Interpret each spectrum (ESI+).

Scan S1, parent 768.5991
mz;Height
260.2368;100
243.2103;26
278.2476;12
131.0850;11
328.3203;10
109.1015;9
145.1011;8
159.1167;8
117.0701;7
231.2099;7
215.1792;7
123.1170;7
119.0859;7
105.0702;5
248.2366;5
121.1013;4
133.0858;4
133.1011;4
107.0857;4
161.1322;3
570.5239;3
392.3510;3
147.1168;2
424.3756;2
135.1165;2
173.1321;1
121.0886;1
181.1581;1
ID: By mass alone: 145.1011 C11H13+, 131.0850 C10H11+, 109.1015 C8H13+. RT = 7.9 min

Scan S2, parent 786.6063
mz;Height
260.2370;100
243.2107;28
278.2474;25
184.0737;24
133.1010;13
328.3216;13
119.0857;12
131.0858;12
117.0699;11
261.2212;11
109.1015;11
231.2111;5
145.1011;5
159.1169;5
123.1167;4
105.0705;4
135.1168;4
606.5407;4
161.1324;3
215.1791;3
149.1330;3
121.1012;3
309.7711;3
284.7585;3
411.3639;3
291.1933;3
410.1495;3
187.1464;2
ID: By mass alone: 133.1010 C10H13+, 131.0858 C10H11+, 119.0857 C9H11+. RT = 7.9 min

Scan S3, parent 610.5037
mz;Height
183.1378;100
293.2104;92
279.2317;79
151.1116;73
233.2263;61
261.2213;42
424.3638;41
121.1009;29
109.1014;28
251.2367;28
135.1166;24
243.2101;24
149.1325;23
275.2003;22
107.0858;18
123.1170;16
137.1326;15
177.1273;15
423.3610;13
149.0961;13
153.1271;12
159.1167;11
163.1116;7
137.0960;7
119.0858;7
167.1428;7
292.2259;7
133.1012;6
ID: By mass alone: 149.1325 C11H17+, 135.1166 C10H15+, 109.1014 C8H13+. RT = 7.9 min

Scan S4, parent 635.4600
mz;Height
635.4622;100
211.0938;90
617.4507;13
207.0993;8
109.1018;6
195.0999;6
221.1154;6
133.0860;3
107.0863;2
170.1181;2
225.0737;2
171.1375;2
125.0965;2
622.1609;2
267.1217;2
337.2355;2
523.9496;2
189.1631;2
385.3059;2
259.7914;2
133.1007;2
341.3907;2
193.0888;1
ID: By mass alone: 109.1018 C8H13+. RT = 7.9 min

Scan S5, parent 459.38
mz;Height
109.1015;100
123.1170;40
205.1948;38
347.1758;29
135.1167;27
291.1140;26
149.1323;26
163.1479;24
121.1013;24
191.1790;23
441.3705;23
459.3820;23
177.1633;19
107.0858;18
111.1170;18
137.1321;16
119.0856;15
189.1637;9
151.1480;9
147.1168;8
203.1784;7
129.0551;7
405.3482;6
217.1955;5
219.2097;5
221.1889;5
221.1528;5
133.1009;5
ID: By mass alone: 135.1167 C10H15+, 123.1170 C9H15+, 109.1015 C8H13+. RT = 7.9 min

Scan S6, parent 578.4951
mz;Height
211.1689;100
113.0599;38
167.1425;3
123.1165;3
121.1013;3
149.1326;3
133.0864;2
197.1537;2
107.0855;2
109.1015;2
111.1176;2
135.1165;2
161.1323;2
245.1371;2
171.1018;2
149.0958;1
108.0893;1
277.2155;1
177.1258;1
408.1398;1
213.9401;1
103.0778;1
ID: By mass alone: 113.0599 C6H9O2+. RT = 7.9 min

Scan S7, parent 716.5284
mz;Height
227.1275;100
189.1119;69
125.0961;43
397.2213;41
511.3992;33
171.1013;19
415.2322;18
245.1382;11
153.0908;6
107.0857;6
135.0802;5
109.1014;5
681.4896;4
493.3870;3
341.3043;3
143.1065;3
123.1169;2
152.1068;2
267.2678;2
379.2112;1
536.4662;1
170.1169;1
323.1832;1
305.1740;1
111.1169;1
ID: By mass alone: 125.0961 C8H13O+, 107.0857 C8H11+. RT = 7.9 min

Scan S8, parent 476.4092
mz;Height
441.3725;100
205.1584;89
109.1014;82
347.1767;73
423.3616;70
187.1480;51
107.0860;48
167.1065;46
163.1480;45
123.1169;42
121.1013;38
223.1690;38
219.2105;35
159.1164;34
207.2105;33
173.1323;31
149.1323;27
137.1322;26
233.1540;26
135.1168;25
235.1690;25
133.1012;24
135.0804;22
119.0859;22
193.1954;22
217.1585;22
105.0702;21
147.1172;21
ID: By mass alone: 163.1480 C12H19+, 109.1014 C8H13+, 107.0860 C8H11+. RT = 7.9 min

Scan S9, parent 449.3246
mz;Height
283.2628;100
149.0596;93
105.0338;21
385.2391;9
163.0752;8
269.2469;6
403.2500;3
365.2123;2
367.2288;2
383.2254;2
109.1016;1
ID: Unassigned. RT = 8.0 min

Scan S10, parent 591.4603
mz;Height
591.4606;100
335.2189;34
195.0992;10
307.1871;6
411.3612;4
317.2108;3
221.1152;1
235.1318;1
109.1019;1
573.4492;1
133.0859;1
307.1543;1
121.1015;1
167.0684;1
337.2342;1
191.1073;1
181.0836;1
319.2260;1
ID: Unknown. RT = 8.0 min

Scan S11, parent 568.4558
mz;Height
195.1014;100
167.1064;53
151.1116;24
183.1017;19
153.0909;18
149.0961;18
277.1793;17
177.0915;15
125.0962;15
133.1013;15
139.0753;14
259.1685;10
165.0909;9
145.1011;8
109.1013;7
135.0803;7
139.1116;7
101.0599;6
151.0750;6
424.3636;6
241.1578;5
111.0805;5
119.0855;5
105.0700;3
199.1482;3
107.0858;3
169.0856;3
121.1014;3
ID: By mass alone: 149.0961 C10H13O+, 133.1013 C10H13+, 125.0962 C8H13O+. RT = 8.0 min

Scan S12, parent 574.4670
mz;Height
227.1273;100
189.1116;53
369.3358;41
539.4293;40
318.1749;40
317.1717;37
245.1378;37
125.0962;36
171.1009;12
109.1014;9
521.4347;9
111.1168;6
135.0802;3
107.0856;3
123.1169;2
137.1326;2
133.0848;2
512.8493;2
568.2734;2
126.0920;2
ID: By mass alone: 125.0962 C8H13O+, 111.1168 C8H15+, 109.1014 C8H13+. RT = 8.0 min

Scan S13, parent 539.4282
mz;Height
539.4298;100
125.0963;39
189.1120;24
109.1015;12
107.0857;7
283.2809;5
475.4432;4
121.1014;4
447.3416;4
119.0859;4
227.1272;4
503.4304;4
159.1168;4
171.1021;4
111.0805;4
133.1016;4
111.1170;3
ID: By mass alone: 125.0963 C8H13O+, 109.1015 C8H13+, 107.0857 C8H11+. RT = 8.0 min

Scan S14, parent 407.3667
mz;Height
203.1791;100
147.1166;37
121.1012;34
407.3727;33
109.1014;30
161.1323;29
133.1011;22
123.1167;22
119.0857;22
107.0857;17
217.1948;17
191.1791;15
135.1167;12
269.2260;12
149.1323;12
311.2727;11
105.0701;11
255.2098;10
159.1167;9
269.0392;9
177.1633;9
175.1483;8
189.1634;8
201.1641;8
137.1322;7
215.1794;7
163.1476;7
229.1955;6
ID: By mass alone: 161.1323 C12H17+, 147.1166 C11H15+, 109.1014 C8H13+. RT = 8.0 min

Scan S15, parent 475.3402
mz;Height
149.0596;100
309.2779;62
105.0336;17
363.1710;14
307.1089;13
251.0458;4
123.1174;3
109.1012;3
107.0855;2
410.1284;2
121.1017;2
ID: Unknown. RT = 8.0 min

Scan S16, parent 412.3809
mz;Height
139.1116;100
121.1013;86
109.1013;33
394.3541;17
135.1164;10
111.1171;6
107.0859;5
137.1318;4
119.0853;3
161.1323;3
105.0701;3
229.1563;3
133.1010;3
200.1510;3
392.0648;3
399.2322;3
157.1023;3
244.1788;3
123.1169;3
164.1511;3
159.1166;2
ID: By mass alone: 135.1164 C10H15+, 111.1171 C8H15+, 109.1013 C8H13+. RT = 8.0 min

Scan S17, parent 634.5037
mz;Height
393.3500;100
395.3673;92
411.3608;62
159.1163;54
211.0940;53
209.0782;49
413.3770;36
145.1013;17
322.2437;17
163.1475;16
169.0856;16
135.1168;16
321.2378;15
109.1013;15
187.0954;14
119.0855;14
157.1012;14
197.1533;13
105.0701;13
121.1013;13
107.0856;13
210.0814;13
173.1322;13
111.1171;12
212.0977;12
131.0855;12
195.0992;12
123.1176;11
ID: By mass alone: 163.1475 C12H19+, 159.1163 C12H15+, 145.1013 C11H13+. RT = 8.0 min

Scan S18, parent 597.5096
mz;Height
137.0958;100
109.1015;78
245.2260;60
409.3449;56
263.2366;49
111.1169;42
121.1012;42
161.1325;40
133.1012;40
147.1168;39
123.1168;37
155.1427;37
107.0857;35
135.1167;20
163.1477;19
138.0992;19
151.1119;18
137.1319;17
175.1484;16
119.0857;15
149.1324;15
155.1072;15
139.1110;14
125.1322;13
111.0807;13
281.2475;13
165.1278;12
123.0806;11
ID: By mass alone: 161.1325 C12H17+, 111.1169 C8H15+, 109.1015 C8H13+. RT = 8.1 min

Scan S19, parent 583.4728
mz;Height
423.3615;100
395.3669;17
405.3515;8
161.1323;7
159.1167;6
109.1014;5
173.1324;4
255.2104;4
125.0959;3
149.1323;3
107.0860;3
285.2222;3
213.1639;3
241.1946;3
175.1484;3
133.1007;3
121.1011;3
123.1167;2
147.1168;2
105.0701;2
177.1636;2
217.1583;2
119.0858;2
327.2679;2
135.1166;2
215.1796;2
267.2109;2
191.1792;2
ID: By mass alone: 161.1323 C12H17+, 159.1167 C12H15+. RT = 8.1 min

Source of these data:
MS platform: qExactive
Sample: run type: blank; method: C18 reversed phase, positive mode, QExactive, data-dependent MS/MS
Study: Fermentation Festival Samples GNPS
Keywords: Fermentation
MassIVE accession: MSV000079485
